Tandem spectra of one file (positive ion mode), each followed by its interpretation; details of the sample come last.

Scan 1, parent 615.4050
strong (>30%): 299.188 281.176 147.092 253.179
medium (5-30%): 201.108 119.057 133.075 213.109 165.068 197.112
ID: Unknown. Eluted at 4.5 min.

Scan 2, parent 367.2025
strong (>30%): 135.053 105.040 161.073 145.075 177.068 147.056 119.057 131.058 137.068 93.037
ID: Best ion formula, uncertain: C22H27N2O3+. A better scan would help confirm this. Much of the strong signal is not assigned to this ion. Eluted at 1.6 min.

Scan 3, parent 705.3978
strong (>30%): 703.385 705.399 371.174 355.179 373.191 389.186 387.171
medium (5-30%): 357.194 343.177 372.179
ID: Tentative formulas, best first: C34H61N2O11S+, score 0.08. Eluted at 6.0 min.

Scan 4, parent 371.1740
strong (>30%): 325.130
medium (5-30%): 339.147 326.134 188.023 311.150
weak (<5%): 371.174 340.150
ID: Neutral losses: CH4O to 339.147. Tentative formulas, best first: C17H28N2O5P+, score 0.14. Eluted at 3.8 min.

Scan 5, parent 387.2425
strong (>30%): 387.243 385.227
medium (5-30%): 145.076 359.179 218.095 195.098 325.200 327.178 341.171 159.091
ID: Unassigned. Eluted at 6.0 min.

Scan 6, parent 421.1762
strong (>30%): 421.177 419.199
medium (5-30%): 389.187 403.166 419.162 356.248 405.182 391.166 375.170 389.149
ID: Best ion formula, uncertain: C24H25N2O5+. Eluted at 0.6 min.

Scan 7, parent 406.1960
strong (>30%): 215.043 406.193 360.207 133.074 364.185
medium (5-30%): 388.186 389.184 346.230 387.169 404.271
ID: Neutral losses: C2H2O to 364.185. Eluted at 0.7 min.

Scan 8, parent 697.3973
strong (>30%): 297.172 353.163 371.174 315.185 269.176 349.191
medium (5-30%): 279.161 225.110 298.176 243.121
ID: Unassigned. Eluted at 3.1 min.

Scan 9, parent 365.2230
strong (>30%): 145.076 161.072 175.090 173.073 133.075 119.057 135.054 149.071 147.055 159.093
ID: No confident match or formula. Eluted at 3.4 min.

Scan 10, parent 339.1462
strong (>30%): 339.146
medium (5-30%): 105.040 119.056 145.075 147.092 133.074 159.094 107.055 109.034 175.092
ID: Unassigned. Eluted at 3.7 min.

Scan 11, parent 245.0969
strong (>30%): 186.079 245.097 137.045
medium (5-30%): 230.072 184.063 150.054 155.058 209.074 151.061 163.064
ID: Neutral losses: 2 H2O to 209.074. Eluted at 0.3 min.

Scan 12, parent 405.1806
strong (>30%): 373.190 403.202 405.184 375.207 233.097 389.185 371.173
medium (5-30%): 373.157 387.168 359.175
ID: Neutral losses: H2O to 387.168, CH2O2 to 359.175. Eluted at 2.5 min.

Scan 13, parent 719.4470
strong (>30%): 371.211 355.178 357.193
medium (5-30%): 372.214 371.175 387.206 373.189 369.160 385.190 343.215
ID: Tentative formulas, best first: C37H64N2NaO10+, score 0.14. Eluted at 4.2 min.

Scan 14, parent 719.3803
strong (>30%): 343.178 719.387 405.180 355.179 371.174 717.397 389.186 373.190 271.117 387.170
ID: Tentative formulas, best first: C34H59N2O12S+, score 0.38. Eluted at 5.9 min.

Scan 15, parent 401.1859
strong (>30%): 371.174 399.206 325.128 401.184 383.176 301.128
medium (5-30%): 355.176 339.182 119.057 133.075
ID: Neutral losses: H2O to 383.176, CH2O to 371.174. Eluted at 4.0 min.

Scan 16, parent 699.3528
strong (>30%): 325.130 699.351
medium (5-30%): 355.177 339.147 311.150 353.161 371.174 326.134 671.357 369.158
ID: Neutral losses: CO to 671.357. Eluted at 7.0 min.

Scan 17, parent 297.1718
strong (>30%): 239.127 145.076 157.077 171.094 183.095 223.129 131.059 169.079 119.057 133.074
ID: No annotation. Eluted at 3.5 min.

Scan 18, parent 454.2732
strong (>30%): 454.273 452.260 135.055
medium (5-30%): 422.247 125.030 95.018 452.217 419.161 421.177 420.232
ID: Neutral losses: CH4O to 422.247. Eluted at 0.4 min.

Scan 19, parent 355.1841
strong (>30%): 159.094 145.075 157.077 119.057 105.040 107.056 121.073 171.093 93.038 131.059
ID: Unassigned. Eluted at 5.2 min.

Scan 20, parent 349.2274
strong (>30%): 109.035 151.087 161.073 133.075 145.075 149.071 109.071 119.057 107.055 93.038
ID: Low-mass fragments fit 151.087 C8H11N2O+. Eluted at 5.8 min.

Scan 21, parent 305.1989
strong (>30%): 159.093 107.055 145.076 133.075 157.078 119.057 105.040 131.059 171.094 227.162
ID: No annotation. Eluted at 4.3 min.

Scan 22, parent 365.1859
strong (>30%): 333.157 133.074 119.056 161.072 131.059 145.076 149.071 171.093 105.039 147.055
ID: Best ion formula, uncertain: C22H25N2O3+. A better scan would help confirm this. Eluted at 2.6 min.

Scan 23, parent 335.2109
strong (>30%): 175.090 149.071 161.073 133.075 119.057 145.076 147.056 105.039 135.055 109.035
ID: Unassigned. Eluted at 0.8 min.

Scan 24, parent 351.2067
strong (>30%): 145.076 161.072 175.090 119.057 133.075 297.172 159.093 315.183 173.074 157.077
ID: No confident match or formula. Eluted at 1.9 min.

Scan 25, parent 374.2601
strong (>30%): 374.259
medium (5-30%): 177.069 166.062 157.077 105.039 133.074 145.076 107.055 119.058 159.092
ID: No annotation. Eluted at 1.2 min.

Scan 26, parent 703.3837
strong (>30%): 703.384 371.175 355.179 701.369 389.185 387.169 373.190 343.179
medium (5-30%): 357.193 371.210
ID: Tentative formulas, best first: C34H59N2O11S+, score 0.14. Eluted at 5.8 min.

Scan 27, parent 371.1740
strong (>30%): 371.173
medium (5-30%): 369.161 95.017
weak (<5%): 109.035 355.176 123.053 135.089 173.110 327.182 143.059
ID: Neutral losses: CO2 to 327.182. Eluted at 1.8 min.

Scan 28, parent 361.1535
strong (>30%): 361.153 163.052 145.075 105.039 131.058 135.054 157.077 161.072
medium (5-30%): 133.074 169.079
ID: Composition C20H22N2NaO3+; not identified further. This ion alone may not settle the call. Eluted at 1.2 min.

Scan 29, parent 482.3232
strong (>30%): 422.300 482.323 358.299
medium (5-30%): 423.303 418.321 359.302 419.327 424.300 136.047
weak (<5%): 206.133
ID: Neutral losses: C2H4O2 to 422.300. Tentative formulas, best first: C25H44N3O6+, score 0.09. Eluted at 6.3 min.

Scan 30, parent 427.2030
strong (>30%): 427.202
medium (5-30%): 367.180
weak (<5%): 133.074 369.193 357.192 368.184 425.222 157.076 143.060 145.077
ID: Neutral losses: C2H4O2 to 367.180. Low-mass fragments fit 143.060 C9H7N2+. Eluted at 4.6 min.

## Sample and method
Species: Sarcophyton glaucum
MS platform: maXis
Study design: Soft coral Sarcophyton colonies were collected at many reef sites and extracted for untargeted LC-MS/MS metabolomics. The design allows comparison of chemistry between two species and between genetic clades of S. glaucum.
Sample: genotype: clade D; material: soft coral tissue, dried; method: C18 reverse phase, ESI positive, maXis; latitude and longitude as deposited: 7.54 N, 134.47 E; extract: dichloromethane-methanol (1:1)
Project: Sarcophyton coral samples from Palau
